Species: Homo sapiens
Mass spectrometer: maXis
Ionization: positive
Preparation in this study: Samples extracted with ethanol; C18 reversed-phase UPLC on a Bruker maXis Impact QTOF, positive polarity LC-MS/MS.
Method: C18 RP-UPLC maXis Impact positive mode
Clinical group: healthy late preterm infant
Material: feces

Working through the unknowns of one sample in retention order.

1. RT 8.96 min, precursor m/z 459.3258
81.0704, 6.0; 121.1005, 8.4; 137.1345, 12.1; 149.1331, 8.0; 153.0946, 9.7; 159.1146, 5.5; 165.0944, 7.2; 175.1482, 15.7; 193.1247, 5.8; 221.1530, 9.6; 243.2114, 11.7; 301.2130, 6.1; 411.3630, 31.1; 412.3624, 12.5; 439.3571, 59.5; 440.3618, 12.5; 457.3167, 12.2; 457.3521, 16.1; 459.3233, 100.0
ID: Ion formula probably C30H44NaO2+. This ion alone may not settle the call. Some main peaks are unassigned, so the spectrum may be mixed.

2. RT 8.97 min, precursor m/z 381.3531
81.0702, 25.5 (C6H9+); 83.0858, 7.1 (C6H11+); 91.0550, 14.0 (C7H7+); 93.0703, 14.7 (C7H9+); 95.0859, 34.7 (C7H11+); 97.1017, 14.0 (C7H13+); 105.0707, 26.4 (C8H9+); 107.0865, 16.1 (C8H11+); 109.1013, 19.3 (C8H13+); 117.0697, 17.5 (C9H9+); 119.0858, 15.7 (C9H11+); 121.1015, 12.0 (C9H13+); 123.1188, 13.9; 131.0856, 29.4 (C10H11+); 133.1016, 54.5 (C10H13+); 135.1178, 12.2 (C10H15+); 137.1320, 10.4 (C10H17+); 143.0868, 9.0 (C11H11+); 145.1019, 100.0 (C11H13+); 146.1046, 9.8; 147.1176, 48.0 (C11H15+); 149.1335, 8.7 (C11H17+); 157.1021, 23.6 (C12H13+); 159.1181, 80.4 (C12H15+); 160.1196, 9.8; 161.1329, 22.2 (C12H17+); 171.1167, 7.1 (C13H15+); 173.1326, 27.5 (C13H17+); 175.1486, 9.1 (C13H19+); 185.1335, 12.1 (C14H17+); 199.1484, 21.5 (C15H19+); 201.1627, 7.3 (C15H21+); 213.1643, 16.3 (C16H21+); 241.1938, 10.9 (C18H25+); 255.2137, 8.8; 381.3518, 63.0 (C28H45+ precursor)
ID: Likely formula C28H48O2 ([M+H-2H2O]+, ion C28H45+). Confidence 0.72.

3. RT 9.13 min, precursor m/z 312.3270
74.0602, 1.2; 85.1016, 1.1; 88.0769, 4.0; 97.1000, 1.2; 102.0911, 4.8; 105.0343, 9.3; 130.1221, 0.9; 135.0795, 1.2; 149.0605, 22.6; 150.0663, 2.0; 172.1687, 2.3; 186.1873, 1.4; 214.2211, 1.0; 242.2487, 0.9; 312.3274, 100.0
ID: Likely formula C20H41NO ([M+H]+, ion C20H42NO+).

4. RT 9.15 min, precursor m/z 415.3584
81.0693, 4.3 (C6H9+); 95.0855, 9.9 (C7H11+); 97.1013, 3.1 (C7H13+); 107.0863, 5.4 (C8H11+); 109.1019, 3.8 (C8H13+); 111.1187, 2.5; 121.1029, 4.2; 123.1179, 3.1 (C9H15+); 133.1024, 8.8 (C10H13+); 135.1184, 4.6 (C10H15+); 137.1322, 3.6 (C10H17+); 145.1026, 6.1 (C11H13+); 147.1171, 5.3 (C11H15+); 149.1329, 2.7 (C11H17+); 151.1491, 2.6 (C11H19+); 157.1021, 3.4 (C12H13+); 159.1174, 7.8 (C12H15+); 161.0961, 3.4 (C11H13O+); 161.1333, 3.7 (C12H17+); 163.1120, 4.3 (C11H15O+); 163.1477, 2.7 (C12H19+); 171.1175, 3.0 (C13H15+); 173.1321, 2.9 (C13H17+); 175.1127, 15.8 (C12H15O+); 175.1504, 2.5; 197.1338, 3.2 (C15H17+); 201.1661, 2.6; 213.1631, 2.7 (C16H21+); 253.1940, 3.5; 271.2046, 3.5 (C19H27O+); 355.3054, 2.7; 379.3374, 11.9 (C28H43+ (loss of 2 H2O)); 396.4167, 8.6; 397.3506, 20.4; 398.3502, 10.1; 415.3577, 100.0 (C28H47O2+ precursor)
ID: Likely formula C28H46O2 ([M+H]+, ion C28H47O2+). Confidence 0.90.
Ranked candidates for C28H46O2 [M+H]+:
  14% CC(C)C(C)CCC(C)C1CCC2C3C(C=O)=C4CC(O)CCC4(C)C3CCC12C
  8% 7-Ketocampesterol, CC(C)C(C)CCC(C)C1CCC2C3C(=O)C=C4CC(O)CCC4(C)C3CCC12C
  5% CC(CCCC(C)(C)C)C1CCC2C3C(=O)C=C4CC(O)CCC4(C)C3CCC12C
  5% CCC(CCCC1CCC2C3C(=O)C=C4CC(O)CCC4(C)C3CCC12C)C(C)C
  68% not listed

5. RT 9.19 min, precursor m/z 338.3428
69.0704, 40.1 (C5H9+); 71.0862, 15.8 (C5H11+); 79.0550, 22.0 (C6H7+); 81.0702, 39.2 (C6H9+); 83.0864, 83.9 (C6H11+); 85.1021, 12.6 (C6H13+); 86.0608, 18.0 (C4H8NO+); 93.0709, 41.0 (C7H9+); 95.0860, 51.6 (C7H11+); 97.0655, 40.6 (C6H9O+); 97.1021, 100.0 (C7H13+); 100.0763, 53.9 (C5H10NO+); 107.0857, 50.0 (C8H11+); 109.1014, 44.0 (C8H13+); 111.0808, 47.4 (C7H11O+); 111.1163, 38.9 (C8H15+); 114.0918, 46.4 (C6H12NO+); 121.1015, 54.9 (C9H13+); 123.1173, 22.9 (C9H15+); 125.0967, 31.1 (C8H13O+); 128.1073, 44.8 (C7H14NO+); 135.1175, 68.2 (C10H15+); 139.1121, 27.8 (C9H15O+); 142.1222, 27.0 (C8H16NO+); 149.1327, 54.3 (C11H17+); 153.1274, 21.4 (C10H17O+); 156.1399, 20.8; 163.1486, 31.2 (C12H19+); 170.1550, 16.6 (C10H20NO+); 177.1654, 20.0 (C13H21+); 184.1703, 12.1 (C11H22NO+); 198.1859, 13.0 (C12H24NO+); 296.3330, 21.1 (C20H42N+ (loss of C2H2O)); 303.3061, 35.4 (C22H39+ (loss of H2O + NH3)); 321.3161, 26.6 (C22H41O+ (loss of NH3)); 338.3430, 72.9 (C22H44NO+ precursor)
ID: Tentatively the lipid FA 22:1 amide (C22H43NO, [M+H]+). Confidence 0.50.

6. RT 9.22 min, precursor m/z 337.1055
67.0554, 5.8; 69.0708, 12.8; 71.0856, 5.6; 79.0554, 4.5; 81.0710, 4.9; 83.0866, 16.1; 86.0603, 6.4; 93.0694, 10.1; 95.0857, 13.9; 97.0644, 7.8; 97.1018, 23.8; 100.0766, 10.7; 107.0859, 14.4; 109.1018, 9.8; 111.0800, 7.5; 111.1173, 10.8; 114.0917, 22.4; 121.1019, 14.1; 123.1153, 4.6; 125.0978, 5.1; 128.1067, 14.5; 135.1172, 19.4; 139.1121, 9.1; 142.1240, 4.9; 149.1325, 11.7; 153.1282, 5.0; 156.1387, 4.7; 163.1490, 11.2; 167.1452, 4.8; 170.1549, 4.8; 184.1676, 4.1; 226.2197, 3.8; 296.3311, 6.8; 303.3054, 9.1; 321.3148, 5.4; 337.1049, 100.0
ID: Ion formula probably C18H18NaO5+. A better scan would help confirm this.

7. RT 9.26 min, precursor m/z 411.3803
67.0543, 4.1 (C5H7+); 69.0705, 4.2 (C5H9+); 81.0687, 6.6 (C6H9+); 95.0859, 8.5 (C7H11+); 105.0711, 4.2 (C8H9+); 107.0863, 6.6 (C8H11+); 109.1012, 100.0 (C8H13+); 110.1052, 10.0; 119.0859, 7.5 (C9H11+); 121.1010, 5.5 (C9H13+); 133.1008, 9.9 (C10H13+); 135.1168, 7.6 (C10H15+); 144.0898, 4.4; 145.1035, 7.0; 147.1159, 9.6 (C11H15+); 149.1324, 5.1 (C11H17+); 157.1029, 6.2; 159.1183, 33.6 (C12H15+); 161.0997, 5.9; 161.1340, 9.6 (C12H17+); 163.1474, 6.0 (C12H19+); 173.1339, 8.3 (C13H17+); 175.1120, 5.0; 175.1486, 5.3 (C13H19+); 185.1326, 5.2; 187.1499, 7.3 (C14H19+); 199.1497, 9.9; 201.1602, 6.6; 213.1631, 8.5; 255.2123, 5.7; 275.2729, 4.4; 395.3683, 21.8
ID: Likely formula C26H50O3 ([M+H]+, ion C26H51O3+). A better scan would help confirm this. Confidence 0.84.

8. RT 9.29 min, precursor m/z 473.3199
249.0683, 20.0; 305.1305, 55.4 (C17H22O3P+); 306.1340, 10.8; 361.1940, 100.0 (C21H30O3P+); 362.1988, 21.7; 417.2586, 20.8 (C25H38O3P+ (loss of C4H8)); 418.2619, 5.7; 473.3223, 4.1 (C29H46O3P+ precursor)
ID: Likely formula C29H45O3P ([M+H]+, ion C29H46O3P+). A better scan would help confirm this. Confidence 0.87.
Ranked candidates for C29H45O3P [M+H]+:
  22% CC(C)(C)c1ccc(OP(C)(=O)Oc2ccc(C(C)(C)C)cc2C(C)(C)C)c(C(C)(C)C)c1
  12% bis(2,4-ditert-butylphenyl) methyl phosphite, COP(Oc1ccc(C(C)(C)C)cc1C(C)(C)C)Oc1ccc(C(C)(C)C)cc1C(C)(C)C
  10% Cc1cc(C(C)(C)C)c(OP(O)Oc2ccc(C(C)(C)C)cc2C(C)(C)C)c(C(C)(C)C)c1
  56% not listed

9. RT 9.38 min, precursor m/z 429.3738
81.0706, 5.5 (C6H9+); 95.0857, 8.2 (C7H11+); 107.0862, 4.8 (C8H11+); 109.1013, 4.8 (C8H13+); 119.0855, 2.9 (C9H11+); 121.1014, 3.7 (C9H13+); 123.1179, 4.0 (C9H15+); 133.1018, 3.9 (C10H13+); 135.1173, 7.5 (C10H15+); 145.1021, 6.4 (C11H13+); 147.1169, 6.2 (C11H15+); 149.0966, 4.0 (C10H13O+); 149.1340, 4.1 (C11H17+); 157.1017, 6.3 (C12H13+); 159.1180, 8.1 (C12H15+); 161.0952, 3.6 (C11H13O+); 161.1337, 3.7 (C12H17+); 163.1130, 4.3 (C11H15O+); 171.1171, 3.0 (C13H15+); 173.1322, 4.1 (C13H17+); 175.1126, 13.8 (C12H15O+); 177.1274, 3.1 (C12H17O+); 185.1327, 2.7 (C14H17+); 189.1291, 3.3 (C13H17O+); 197.1332, 2.7 (C15H17+); 201.1293, 3.1 (C14H17O+); 211.1481, 2.9 (C16H19+); 213.1645, 2.8 (C16H21+); 215.1422, 3.0 (C15H19O+); 229.1600, 3.2 (C16H21O+); 253.1959, 3.8; 271.2062, 3.8 (C19H27O+); 393.3523, 8.3 (C29H45+ (loss of 2 H2O)); 411.3626, 24.7 (C29H47O+ (loss of H2O)); 412.3670, 7.4; 429.3738, 100.0 (C29H49O2+ precursor)
ID: [M+H]+ of C29H48O2; a weak lead is CCC(CCC(C)C1CCC2C3C(=O)C=C4CC(O)CCC4(C)C3CCC12C)C(C)C or something close to it. Class: Steroids and steroid derivatives. Confidence 0.51.
Ranked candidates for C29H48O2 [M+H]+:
  35% CCC(CCC(C)C1CCC2C3C(=O)C=C4CC(O)CCC4(C)C3CCC12C)C(C)C
  7% CCC(CCC(C)C1CCC2C3C(C=O)=C4CC(O)CCC4(C)C3CCC12C)C(C)C
  5% Stigmastane-3,6-dione, CCC(CCC(C)C1CCC2C3CC(=O)C4CC(=O)CCC4(C)C3CCC12C)C(C)C
  53% not listed

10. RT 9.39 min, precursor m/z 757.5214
99.0804, 1.0 (C6H11O+); 117.0915, 4.0 (C6H13O2+); 157.1050, 1.9; 175.1342, 3.4; 184.0757, 1.6 (C12H10NO+); 186.1233, 2.3 (C11H17NNa+); 215.1425, 0.8; 233.1754, 1.5; 244.1674, 1.0; 273.1866, 0.6 (C18H25O2+); 291.2161, 0.7; 313.1978, 1.0; 331.2069, 1.9; 371.2443, 1.0; 389.2523, 3.7; 390.2536, 1.3; 429.2856, 1.0; 445.2320, 1.4; 447.2959, 4.2; 448.2975, 1.4; 503.3187, 0.7; 505.3346, 4.3; 506.3356, 0.8; 561.3616, 0.6 (C31H55NaO5P+); 563.3820, 3.5; 564.3787, 1.5; 621.4188, 3.3; 622.4303, 0.9; 679.4614, 2.8; 680.4650, 1.3; 737.5031, 2.5; 755.5652, 3.2; 757.5223, 100.0 (C42H75N2NaO6P+ precursor)
ID: Ion formula probably C42H75N2NaO6P+. This ion alone may not settle the call. Confidence 0.86.

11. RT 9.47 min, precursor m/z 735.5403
79.0663, 10.1; 87.0450, 49.2 (C4H7O2+); 99.0822, 17.6; 101.0966, 12.4 (C6H13O+); 108.0861, 62.0; 115.0759, 75.0 (C6H11O2+); 117.0911, 100.0 (C6H13O2+); 118.0958, 10.2; 137.1074, 41.7; 157.1211, 44.3 (C9H17O2+); 166.1288, 9.2; 175.1328, 67.7 (C9H19O3+); 176.1369, 12.2; 184.0724, 22.8 (C5H15NO4P+); 233.1737, 24.0; 252.2655, 9.1 (C17H34N+); 264.2703, 16.0 (C18H34N+); 272.2634, 10.5; 282.2807, 46.9 (C18H36NO+); 283.2809, 18.9; 300.2902, 26.1 (C18H38NO2+); 367.2675, 11.3 (C17H40N2O4P+); 368.2750, 11.5; 389.2526, 8.4 (C19H38N2O4P+); 411.3653, 7.9 (C29H47O+); 425.3092, 13.7; 447.2950, 8.3 (C22H44N2O5P+); 536.5210, 11.4 (C38H66N+); 554.5201, 63.4; 555.5202, 28.2; 564.3881, 8.3; 572.5245, 30.6; 573.5303, 13.6; 732.9785, 11.3; 733.4720, 8.5; 733.5209, 17.1
ID: Ion formula probably C42H76N2O6P+. A better scan would help confirm this. Confidence 0.58.

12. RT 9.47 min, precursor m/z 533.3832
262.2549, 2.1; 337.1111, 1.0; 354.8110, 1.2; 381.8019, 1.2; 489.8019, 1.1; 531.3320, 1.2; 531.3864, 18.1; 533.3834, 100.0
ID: Ion formula probably C30H54NaO6+. This ion alone may not settle the call.

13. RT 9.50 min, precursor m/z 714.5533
87.0457, 10.4 (C4H7O2+); 99.0805, 9.3 (C6H11O+); 108.0867, 22.2; 115.0765, 12.6 (C6H11O2+); 117.0926, 21.6 (C6H13O2+); 137.1077, 14.5; 157.1210, 16.2 (C9H17O2+); 166.1280, 8.2; 175.1342, 16.1 (C9H19O3+); 184.0737, 14.3 (C12H10NO+); 186.1219, 13.9; 233.1763, 12.2 (C12H25O4+); 250.2533, 12.2 (C17H32N+); 262.2539, 100.0 (C18H32N+); 263.2565, 21.1; 280.2643, 23.4 (C18H34NO+); 313.1961, 10.0 (C24H25+); 380.2556, 8.2 (C25H34NO2+); 389.2510, 15.0; 409.2677, 10.4; 413.2891, 12.0 (C23H41O6+); 438.2915, 17.0; 447.2959, 23.8 (C23H43O8+); 467.3090, 12.2; 496.3317, 15.2; 505.3342, 16.2 (C26H49O9+); 516.4799, 23.1 (C34H62NO2+); 517.4888, 13.0; 518.4869, 7.9 (C34H64NO2+); 534.4882, 15.9 (C34H64NO3+); 554.4798, 11.1 (C33H64NO5+); 563.3779, 13.4; 621.4214, 14.6; 679.4656, 7.9; 696.5462, 8.5 (C40H74NO8+ (loss of H2O)); 711.5356, 15.4
ID: Probably HexCer 34:2;O3, C40H75NO9, as [M+H]+. Confidence 0.74.

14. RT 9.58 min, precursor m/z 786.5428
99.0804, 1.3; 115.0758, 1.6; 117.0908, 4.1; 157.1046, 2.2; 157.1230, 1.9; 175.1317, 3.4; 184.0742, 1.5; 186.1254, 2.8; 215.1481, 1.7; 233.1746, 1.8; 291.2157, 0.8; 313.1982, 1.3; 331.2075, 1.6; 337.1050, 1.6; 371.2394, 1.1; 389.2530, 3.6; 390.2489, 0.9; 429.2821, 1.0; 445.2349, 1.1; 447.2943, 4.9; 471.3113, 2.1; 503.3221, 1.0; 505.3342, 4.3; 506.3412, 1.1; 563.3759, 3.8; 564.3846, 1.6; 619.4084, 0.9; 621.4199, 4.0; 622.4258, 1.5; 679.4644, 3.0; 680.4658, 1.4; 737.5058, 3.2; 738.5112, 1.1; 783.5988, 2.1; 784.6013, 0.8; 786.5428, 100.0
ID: Ion formula probably C44H78NNaO7P+. This ion alone may not settle the call.

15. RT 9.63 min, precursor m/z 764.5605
59.0512, 6.8; 79.0653, 8.4; 87.0454, 49.3 (C4H7O2+); 97.0670, 12.9; 99.0795, 34.2 (C6H11O+); 101.0971, 9.9 (C6H13O+); 108.0867, 81.7; 115.0757, 65.8 (C6H11O2+); 117.0914, 100.0 (C6H13O2+); 118.0945, 10.4; 133.0883, 5.5; 135.1002, 5.5 (C6H15O3+); 137.1066, 45.2; 157.1234, 46.9 (C9H17O2+); 159.1406, 14.1; 166.1273, 12.7; 173.1192, 8.2; 175.1340, 76.7 (C9H19O3+); 176.1360, 7.1; 184.0744, 20.9; 193.1463, 5.1; 204.1572, 7.7 (C10H22NO3+); 217.1852, 4.8; 231.1417, 7.2; 233.1750, 32.6 (C12H25O4+); 234.1811, 6.2; 291.2182, 15.4; 309.2310, 15.7; 310.2347, 5.5; 337.1078, 10.4; 349.2610, 5.2; 367.2736, 10.3; 425.3210, 7.6; 761.4766, 6.1; 761.5593, 5.3; 762.5590, 7.9
ID: Tentatively the lipid PC O-36:6 (C44H78NO7P, [M+H]+). A better scan would help confirm this. Confidence 0.68.
